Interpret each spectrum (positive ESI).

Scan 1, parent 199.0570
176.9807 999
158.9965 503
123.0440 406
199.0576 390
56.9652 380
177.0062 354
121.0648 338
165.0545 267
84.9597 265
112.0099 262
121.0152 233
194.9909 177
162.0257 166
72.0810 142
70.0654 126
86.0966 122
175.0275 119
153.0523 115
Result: Neutral losses: CH2O2 to 153.0523. RT 0.6 min.

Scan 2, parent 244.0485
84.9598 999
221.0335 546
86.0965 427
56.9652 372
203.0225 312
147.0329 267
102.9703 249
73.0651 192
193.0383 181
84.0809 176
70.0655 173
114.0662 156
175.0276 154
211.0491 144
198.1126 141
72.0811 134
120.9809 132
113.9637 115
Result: Fragments with one fitting formula: 114.0662 C4H8N3O+, 86.0965 C5H12N+, 84.0809 C5H10N+, 73.0651 C4H9O+, 72.0811 C4H10N+, 70.0655 C4H8N+. RT 0.7 min.

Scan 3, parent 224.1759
224.1759 999 precursor
111.0917 253 C6H11N2+
120.0808 242 C8H10N+
114.0913 168 C6H12NO+
121.0649 125 C8H9O+
139.0514 123
56.9652 121
136.0757 119 C8H10NO+ (C4H12N2 lost)
178.1226 110 C11H16NO+ (CH6N2 lost)
86.0965 109 C5H12N+
166.0863 106
72.0810 104 C4H10N+
84.0809 90 C5H10N+
160.1121 79 C11H14N+ (CH8N2O lost)
201.0077 76
85.0284 71
128.1070 70 C7H14NO+ (C5H8N2 lost)
121.0841 61
Result: The ion is C12H22N3O+. A better scan would help confirm this. RT 0.7 min.

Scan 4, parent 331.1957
186.1236 999 C8H16N3O2+
72.0810 782 C4H10N+
86.0965 636 C5H12N+
187.1077 328 C8H15N2O3+
70.0654 319 C4H8N+
169.0972 249 C8H13N2O2+
141.1022 233 C7H13N2O+
214.1187 229 C9H16N3O3+
185.1648 211 C10H21N2O+
129.1022 210 C6H13N2O+
127.0865 191 C6H11N2O+
217.1182 182 C9H17N2O4+
84.0808 161 C5H10N+
57.0704 145 C4H9+
149.0594 110 C9H9O2+
313.2727 106
95.0855 99 C7H11+
71.0858 91 C5H11+
Result: Ion C14H27N4O5+, likely [M+H]+ of C14H26N4O5; structure open. A better scan would help confirm this. RT 0.7 min.
Chance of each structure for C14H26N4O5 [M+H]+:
- Asn-Val-Val, CC(C)C(NC(=O)C(NC(=O)C(N)CC(N)=O)C(C)C)C(=O)O 0.27
- none of these 0.73

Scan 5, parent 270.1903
89.0597 999 C4H9O2+
103.0390 942 C4H7O3+
133.0859 832
239.1488 508 C10H23O6+ (CH5N lost)
253.1281 323
235.1176 312
207.1227 298 C9H19O5+ (C2H9NO lost)
131.0703 256 C6H11O3+
121.0859 250 C5H13O3+
87.0441 249 C4H7O2+
110.0713 242
147.0652 109 C6H11O4+
151.0967 78 C6H15O4+
59.0496 73 C3H7O+
177.1123 68 C8H17O4+ (C3H11NO2 lost)
103.0752 58 C5H11O2+
107.0702 54 C4H11O3+
243.1018 46
Result: Best ion formula, uncertain: C11H28NO6+. A better scan would help confirm this. RT 0.8 min.

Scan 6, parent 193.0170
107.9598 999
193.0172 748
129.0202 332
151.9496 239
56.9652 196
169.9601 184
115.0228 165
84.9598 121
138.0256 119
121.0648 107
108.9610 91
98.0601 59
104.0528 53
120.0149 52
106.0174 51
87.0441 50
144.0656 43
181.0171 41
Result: Fragments with one fitting formula: 87.0441 C4H7O2+. RT 0.9 min.

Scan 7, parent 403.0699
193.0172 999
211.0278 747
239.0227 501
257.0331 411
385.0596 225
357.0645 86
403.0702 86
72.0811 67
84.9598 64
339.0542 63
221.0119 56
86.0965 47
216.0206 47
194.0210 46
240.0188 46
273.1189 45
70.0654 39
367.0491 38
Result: Neutral losses: H2O to 385.0596. Fragments with one fitting formula: 72.0811 C4H10N+. Tentative formulas, best first: C17H15N4O6S+ 0.43. RT 0.9 min.

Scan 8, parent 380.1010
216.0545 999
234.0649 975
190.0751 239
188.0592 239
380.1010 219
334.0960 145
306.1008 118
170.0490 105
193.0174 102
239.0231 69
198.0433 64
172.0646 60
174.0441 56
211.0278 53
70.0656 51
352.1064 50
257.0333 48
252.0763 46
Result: Likely calcium adduct ion: CaC16H22NO7+. RT 0.9 min.

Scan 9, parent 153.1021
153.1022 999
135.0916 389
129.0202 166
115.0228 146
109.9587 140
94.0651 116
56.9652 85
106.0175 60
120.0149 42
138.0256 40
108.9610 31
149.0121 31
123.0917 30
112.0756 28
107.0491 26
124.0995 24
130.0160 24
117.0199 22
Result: Ion C8H13N2O+, likely [M+H]+ of C8H12N2O; structure open. RT 1.0 min.

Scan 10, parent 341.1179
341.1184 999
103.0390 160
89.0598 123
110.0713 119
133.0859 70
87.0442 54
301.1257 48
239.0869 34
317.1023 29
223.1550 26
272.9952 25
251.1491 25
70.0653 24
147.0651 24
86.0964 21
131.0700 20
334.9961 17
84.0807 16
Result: Fragments with one fitting formula: 131.0700 C6H11O3+, 110.0713 C5H8N3+, 103.0390 C4H7O3+, 89.0598 C4H9O2+, 87.0442 C4H7O2+, 86.0964 C5H12N+, 84.0807 C5H10N+, 70.0653 C4H8N+. RT 1.0 min.

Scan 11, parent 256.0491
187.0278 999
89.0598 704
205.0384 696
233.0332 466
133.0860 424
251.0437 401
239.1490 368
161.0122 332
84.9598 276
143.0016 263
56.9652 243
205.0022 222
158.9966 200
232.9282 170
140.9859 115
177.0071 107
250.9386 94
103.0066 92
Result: Fragments with one fitting formula: 89.0598 C4H9O2+. RT 1.0 min.

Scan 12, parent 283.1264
89.0597 999 C4H9O2+
133.0858 390
283.1257 340 precursor
152.0318 332 C5H7NNaO3+
154.0839 232 C6H13NNaO2+
197.1283 174 C10H17N2O2+ (CH3NaO3 lost)
57.0704 145 C4H9+
86.0965 123 C5H12N+
265.1164 122 C11H18N2NaO4+ (H2O lost)
69.0702 103 C5H9+
83.0857 97 C6H11+
71.0858 96 C5H11+
97.0761 88 C5H9N2+
81.0700 87 C6H9+
103.0390 87 C4H7O3+
135.1166 83 C10H15+
97.1011 83 C7H13+
55.0548 82 C4H7+
Result: [M+Na]+ of C11H20N2O5; a weak lead is gamma-Glutamylleucine, CC(C)CC(NC(=O)CCC(N)C(=O)O)C(=O)O or something close to it. Class: Carboxylic acids and derivatives. Another ion of the same compound would help confirm this. RT 1.0 min.

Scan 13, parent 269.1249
210.0526 999 C11H9NNaO2+ (C3H9N lost)
182.0577 746 C10H9NNaO+ (C4H9NO lost)
110.0713 350
269.1253 297 precursor
205.0025 81
197.1285 77 C10H17N2O2+ (C4HNa lost)
84.0808 71 C5H10N+
72.0810 66 C4H10N+
211.0558 63
201.0062 55
224.1036 49 C13H15NNaO+ (CH3NO lost)
86.0964 47 C5H12N+
56.9652 46
177.0069 45
183.0612 42
223.1565 39
158.9966 39
223.0129 35
Result: Best ion formula, uncertain: C14H18N2NaO2+. Another ion of the same compound would help confirm this. RT 1.0 min.

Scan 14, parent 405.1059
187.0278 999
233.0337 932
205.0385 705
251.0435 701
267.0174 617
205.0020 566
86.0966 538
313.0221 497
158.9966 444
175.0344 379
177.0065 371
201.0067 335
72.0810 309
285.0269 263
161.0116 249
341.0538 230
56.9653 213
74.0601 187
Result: Fragments with one fitting formula: 86.0966 C5H12N+, 74.0601 C3H8NO+, 72.0810 C4H10N+. RT 1.0 min.

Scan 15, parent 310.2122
310.2115 999 precursor
176.1069 243 C11H14NO+
120.0807 167 C8H10N+
197.1282 151 C10H17N2O2+
86.0966 119 C5H12N+
166.0862 115 C9H12NO2+
175.0347 92
72.0810 84 C4H10N+
84.0809 83 C5H10N+
222.1142 76
116.0704 73 C5H10NO2+
70.0653 71 C4H8N+
83.0493 71 C5H7O+
114.0913 70 C6H12NO+
69.0701 60 C5H9+
196.0602 56
132.0444 54 C8H6NO+
97.0759 54 C5H9N2+
Result: Best ion formula, uncertain: C16H28N3O3+. RT 1.1 min.

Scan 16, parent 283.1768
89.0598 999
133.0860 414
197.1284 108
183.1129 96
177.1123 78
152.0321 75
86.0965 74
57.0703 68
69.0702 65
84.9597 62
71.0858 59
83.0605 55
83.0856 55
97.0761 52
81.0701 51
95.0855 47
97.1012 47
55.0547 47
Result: Fragments with one fitting formula: 97.0761 C5H9N2+, 89.0598 C4H9O2+, 86.0965 C5H12N+, 83.0856 C6H11+, 83.0605 C4H7N2+, 81.0701 C6H9+, 71.0858 C5H11+, 69.0702 C5H9+, 57.0703 C4H9+. Tentative formulas, best first: C13H23N4O3+ 0.11. RT 1.1 min.

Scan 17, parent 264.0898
70.0654 999 C4H8N+
122.0713 910
120.0807 771 C8H10N+
86.0965 665 C5H12N+
56.0499 508 C3H6N+
84.9597 258
104.0528 255 C4H10NS+
83.0492 246 C5H7O+
218.0847 241 C9H16NO3S+ (CH2O2 lost)
90.0372 230 C3H8NS+
116.0705 218 C5H10NO2+
264.0892 214 precursor
130.0499 211 C5H8NO3+
176.0739 196 C7H14NO2S+ (C3H4O3 lost)
144.0476 192 C6H10NOS+
84.0445 179 C4H6NO+
213.0076 161
216.1592 159
Result: Best ion formula, uncertain: C10H18NO5S+. Class: Carboxylic acids and derivatives. RT 1.1 min.

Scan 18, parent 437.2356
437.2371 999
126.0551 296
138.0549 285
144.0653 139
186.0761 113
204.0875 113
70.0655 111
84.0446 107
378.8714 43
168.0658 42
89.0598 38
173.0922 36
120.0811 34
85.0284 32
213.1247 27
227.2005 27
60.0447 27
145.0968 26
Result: Fragments with one fitting formula: 173.0922 C7H13N2O3+, 168.0658 C8H10NO3+, 145.0968 C6H13N2O2+, 144.0653 C6H10NO3+, 138.0549 C7H8NO2+, 126.0551 C6H8NO2+, 120.0811 C8H10N+, 89.0598 C4H9O2+, 85.0284 C4H5O2+, 84.0446 C4H6NO+, 70.0655 C4H8N+, 60.0447 C2H6NO+. RT 1.1 min.

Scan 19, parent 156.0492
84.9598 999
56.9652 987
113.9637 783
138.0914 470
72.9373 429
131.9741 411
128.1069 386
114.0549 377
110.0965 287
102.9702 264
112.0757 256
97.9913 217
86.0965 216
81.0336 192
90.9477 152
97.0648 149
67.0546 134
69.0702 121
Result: Fragments with one fitting formula: 97.0648 C6H9O+, 81.0336 C5H5O+, 69.0702 C5H9+, 67.0546 C5H7+. RT 1.1 min.

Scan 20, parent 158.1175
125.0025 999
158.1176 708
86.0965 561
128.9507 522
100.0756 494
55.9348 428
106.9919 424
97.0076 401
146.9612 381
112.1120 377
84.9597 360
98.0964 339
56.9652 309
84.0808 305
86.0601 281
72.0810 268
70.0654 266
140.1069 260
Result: The ion is C8H16NO2+. Some main peaks are unassigned, so the spectrum may be mixed. RT 1.2 min.

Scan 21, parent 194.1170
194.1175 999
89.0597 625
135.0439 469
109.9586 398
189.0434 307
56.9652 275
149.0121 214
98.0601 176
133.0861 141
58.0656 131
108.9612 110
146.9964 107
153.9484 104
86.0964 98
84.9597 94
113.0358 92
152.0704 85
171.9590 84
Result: Ion C11H16NO2+, likely [M+H]+ of C11H15NO2; structure open. RT 1.3 min.

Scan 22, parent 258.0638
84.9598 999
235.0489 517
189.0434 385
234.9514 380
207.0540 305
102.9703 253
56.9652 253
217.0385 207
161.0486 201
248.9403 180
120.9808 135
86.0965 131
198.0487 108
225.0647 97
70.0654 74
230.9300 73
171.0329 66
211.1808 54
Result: Likely calcium adduct ion: CaC9H16NO5+. RT 1.3 min.

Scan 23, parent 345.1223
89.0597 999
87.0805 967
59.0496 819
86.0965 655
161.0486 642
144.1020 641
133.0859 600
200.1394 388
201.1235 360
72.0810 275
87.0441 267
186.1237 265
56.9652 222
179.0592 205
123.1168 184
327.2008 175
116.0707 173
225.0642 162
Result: Fragments with one fitting formula: 144.1020 C7H14NO2+, 123.1168 C9H15+, 116.0707 C5H10NO2+, 89.0597 C4H9O2+, 87.0805 C5H11O+, 87.0441 C4H7O2+, 86.0965 C5H12N+, 72.0810 C4H10N+, 59.0496 C3H7O+. Tentative formulas, best first: C13H21N4O5S+ 0.11. RT 1.7 min.

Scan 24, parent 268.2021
197.1285 999 C10H17N2O2+ (C4H9N lost)
268.2016 855 precursor
113.9638 477
110.0713 389 C5H8N3+
72.0810 389 C4H10N+
120.0808 276 C8H10N+
131.9741 266
84.0808 240 C5H10N+
250.1440 237
250.1913 206 C14H24N3O+ (H2O lost)
97.0760 203 C5H9N2+
86.0966 185 C5H12N+
183.1128 162 C9H15N2O2+ (C5H11N lost)
59.0496 149 C3H7O+
189.0434 118
87.0803 117 C5H11O+
162.0583 110
89.0596 110
Result: Ion C14H26N3O2+, likely [M+NH4]+ of C14H22N2O2; structure open. A better scan would help confirm this. RT 1.7 min.
Chance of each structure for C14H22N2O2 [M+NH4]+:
- CC(=O)NCCCCCNCc1ccccc1O 0.22
- none of these 0.78

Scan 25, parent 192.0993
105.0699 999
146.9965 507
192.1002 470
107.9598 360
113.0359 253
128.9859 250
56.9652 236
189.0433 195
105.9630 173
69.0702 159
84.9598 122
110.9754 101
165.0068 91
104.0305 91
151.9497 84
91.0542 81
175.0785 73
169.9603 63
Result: The ion is C9H15NNaO2+. Another ion of the same compound would help confirm this. RT 1.7 min.

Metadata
Source: Homo sapiens
MS platform: Q Exactive
Study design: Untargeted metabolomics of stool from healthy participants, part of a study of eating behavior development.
Clinical group: healthy
Material: stool
Extract: ethanol-water (9:1)
Method: C18 RP-UHPLC, Q Exactive, positive mode
Study: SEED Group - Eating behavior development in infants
Tags: Metabolomics
